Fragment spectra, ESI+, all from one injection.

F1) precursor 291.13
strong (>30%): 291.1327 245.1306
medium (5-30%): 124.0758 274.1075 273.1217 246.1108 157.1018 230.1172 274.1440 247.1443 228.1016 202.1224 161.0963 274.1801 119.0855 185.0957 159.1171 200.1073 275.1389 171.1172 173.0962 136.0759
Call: Likely calcium adduct ion: CaC12H27O3S+. tR 243 s.

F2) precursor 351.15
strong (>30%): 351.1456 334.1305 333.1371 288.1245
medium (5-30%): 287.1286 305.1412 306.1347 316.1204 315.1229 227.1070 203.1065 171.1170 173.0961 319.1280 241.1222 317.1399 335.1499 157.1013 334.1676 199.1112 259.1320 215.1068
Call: Likely calcium adduct ion: CaC14H31O5S+. tR 243 s.

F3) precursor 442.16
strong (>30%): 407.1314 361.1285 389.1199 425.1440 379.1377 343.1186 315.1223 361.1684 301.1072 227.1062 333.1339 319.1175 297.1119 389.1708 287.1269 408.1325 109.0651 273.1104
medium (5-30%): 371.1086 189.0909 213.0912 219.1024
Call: Unknown. tR 244 s.

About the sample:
Source given for the study: environmental samples
Mass spectrometer: Q Exactive
Preparation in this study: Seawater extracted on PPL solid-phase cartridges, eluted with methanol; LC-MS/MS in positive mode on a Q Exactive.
Method: positive mode
Material: seawater dissolved organic matter
Extract: PPL solid-phase extraction
Dataset: Marine DOM Hawaii K-Bay Survey
Keywords: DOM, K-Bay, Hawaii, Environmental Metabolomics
